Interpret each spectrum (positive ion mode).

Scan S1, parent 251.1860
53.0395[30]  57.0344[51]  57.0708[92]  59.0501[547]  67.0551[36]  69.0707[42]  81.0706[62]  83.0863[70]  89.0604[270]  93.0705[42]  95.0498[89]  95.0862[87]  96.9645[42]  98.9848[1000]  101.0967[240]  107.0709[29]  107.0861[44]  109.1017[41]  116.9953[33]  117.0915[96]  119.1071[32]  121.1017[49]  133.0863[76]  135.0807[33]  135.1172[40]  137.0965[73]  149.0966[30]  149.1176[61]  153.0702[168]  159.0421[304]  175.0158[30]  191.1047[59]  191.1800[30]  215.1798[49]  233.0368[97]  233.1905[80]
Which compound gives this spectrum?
Likely formula C12H26O5 ([M+H]+, ion C12H27O5+). The spectrum may be mixed. Elutes at 28.8 min. CE 27.5.

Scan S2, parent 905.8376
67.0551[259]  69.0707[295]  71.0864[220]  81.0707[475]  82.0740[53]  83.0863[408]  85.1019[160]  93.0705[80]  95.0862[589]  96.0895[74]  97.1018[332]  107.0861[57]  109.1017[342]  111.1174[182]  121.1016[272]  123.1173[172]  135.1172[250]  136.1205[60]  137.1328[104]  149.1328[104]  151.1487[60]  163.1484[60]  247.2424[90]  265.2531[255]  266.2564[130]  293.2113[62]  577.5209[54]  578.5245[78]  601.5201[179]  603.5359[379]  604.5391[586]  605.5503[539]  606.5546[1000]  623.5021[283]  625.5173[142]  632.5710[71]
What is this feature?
Small ions: 109.1017 C8H13+, 97.1018 C7H13+, 95.0862 C7H11+, 83.0863 C6H11+, 81.0707 C6H9+. Formula: undetermined. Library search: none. Elutes at 28.8 min. CE 27.5.

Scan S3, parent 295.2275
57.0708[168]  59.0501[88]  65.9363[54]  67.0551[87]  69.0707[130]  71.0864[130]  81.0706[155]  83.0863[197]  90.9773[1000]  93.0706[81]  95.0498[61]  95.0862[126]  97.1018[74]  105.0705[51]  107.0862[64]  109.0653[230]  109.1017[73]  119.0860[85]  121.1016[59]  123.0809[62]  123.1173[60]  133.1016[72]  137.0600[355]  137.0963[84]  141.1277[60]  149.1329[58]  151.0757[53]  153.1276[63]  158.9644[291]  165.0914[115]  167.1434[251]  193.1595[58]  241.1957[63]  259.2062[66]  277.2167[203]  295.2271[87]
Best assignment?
Neutral losses: H2O to 277.2167. Fragments: 277.2167 C18H29O2+, 167.1434 C11H19O+, 137.0600 C8H9O2+, 109.0653 C7H9O+. The ion is C18H31O3+. (p = 0.99). Elutes at 28.8 min. CE 27.5.

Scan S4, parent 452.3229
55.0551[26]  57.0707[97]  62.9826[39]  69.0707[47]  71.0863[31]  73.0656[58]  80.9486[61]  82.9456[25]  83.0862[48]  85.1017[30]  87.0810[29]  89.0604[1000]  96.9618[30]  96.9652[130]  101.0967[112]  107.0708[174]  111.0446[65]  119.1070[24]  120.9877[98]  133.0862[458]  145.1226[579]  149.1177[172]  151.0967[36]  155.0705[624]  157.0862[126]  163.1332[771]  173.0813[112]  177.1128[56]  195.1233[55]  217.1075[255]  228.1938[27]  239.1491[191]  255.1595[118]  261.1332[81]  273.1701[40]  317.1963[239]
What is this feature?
Fragments: 163.1332 C8H19O3+, 155.0705 C8H11O3+, 89.0604 C4H9O2+. Likely Bis[2-(2-butoxyethoxy)ethyl] hexandioate, CCCCOCCOCCOC(=O)CCCCC(=O)OCCOCCOCCCC (C22H42O8, [M+NH4]+). (p = 0.72). Elutes at 28.8 min. CE 27.5.
Structure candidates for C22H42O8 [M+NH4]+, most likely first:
Bis[2-(2-butoxyethoxy)ethyl] hexandioate, CCCCOCCOCCOC(=O)CCCCC(=O)OCCOCCOCCCC, p=0.72
other, p=0.28

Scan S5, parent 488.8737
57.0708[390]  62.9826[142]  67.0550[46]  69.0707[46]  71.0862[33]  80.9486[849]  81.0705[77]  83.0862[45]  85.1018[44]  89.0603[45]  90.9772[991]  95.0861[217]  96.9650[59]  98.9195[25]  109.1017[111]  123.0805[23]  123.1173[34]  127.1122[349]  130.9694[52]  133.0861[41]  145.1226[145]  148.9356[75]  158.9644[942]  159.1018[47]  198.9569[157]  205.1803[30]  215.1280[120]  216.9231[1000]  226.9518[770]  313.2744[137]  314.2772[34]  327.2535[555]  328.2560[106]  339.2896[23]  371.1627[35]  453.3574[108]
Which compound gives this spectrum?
Likely inorganic or metal-containing ion. (p = 0.80). Elutes at 28.8 min. CE 27.5.

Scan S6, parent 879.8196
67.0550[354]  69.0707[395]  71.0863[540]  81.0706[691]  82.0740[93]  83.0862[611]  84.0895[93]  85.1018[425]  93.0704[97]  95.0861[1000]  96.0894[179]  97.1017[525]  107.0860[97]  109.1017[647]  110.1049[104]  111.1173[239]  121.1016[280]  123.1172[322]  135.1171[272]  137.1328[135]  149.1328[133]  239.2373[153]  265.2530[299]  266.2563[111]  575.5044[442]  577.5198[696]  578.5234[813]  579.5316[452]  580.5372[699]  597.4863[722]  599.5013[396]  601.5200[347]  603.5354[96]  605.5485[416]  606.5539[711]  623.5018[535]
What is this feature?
Small ions: 109.1017 C8H13+, 95.0861 C7H11+, 83.0862 C6H11+, 81.0706 C6H9+, 71.0863 C5H11+. Formula: undetermined. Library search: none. The spectrum may be mixed. Elutes at 28.8 min. CE 27.5.

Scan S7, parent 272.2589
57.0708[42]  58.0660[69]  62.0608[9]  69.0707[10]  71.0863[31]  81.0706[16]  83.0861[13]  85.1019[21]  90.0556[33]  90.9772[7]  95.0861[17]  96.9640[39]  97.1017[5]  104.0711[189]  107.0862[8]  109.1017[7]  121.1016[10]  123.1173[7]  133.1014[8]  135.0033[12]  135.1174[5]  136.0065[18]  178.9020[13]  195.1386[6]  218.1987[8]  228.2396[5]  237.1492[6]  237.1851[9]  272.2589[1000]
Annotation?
Tentatively 2-(Dodecyldimethylammonio)acetate, CCCCCCCCCCCC[N+](C)(C)CC(=O)[O-] or a related isomer (C16H33NO2, [M+H]+). Likely class: Carboxylic acids and derivatives. (p = 0.69). Elutes at 28.8 min. CE 27.5.
Structure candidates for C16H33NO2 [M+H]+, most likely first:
2-(Dodecyldimethylammonio)acetate, CCCCCCCCCCCC[N+](C)(C)CC(=O)[O-], p=0.69
other, p=0.31

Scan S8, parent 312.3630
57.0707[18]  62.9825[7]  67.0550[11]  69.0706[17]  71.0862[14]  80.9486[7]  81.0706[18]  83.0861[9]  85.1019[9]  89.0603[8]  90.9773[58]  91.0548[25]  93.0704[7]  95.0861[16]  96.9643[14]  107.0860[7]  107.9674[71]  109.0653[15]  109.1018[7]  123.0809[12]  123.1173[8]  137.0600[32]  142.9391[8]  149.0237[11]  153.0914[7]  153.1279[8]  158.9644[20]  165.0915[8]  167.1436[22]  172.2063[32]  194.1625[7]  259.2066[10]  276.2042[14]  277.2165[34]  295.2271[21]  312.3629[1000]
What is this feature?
Tentative composition C21H46N+. This spectrum alone may not be enough to confirm it. The spectrum may be mixed. Elutes at 28.8 min. CE 27.5.

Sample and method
Organism: Homo sapiens
MS platform: Thermo Q Exactive Orbitrap
Material: adipose tissue
Clinical group: healthy
Extract: hexane phase (neutral lipids)
Sample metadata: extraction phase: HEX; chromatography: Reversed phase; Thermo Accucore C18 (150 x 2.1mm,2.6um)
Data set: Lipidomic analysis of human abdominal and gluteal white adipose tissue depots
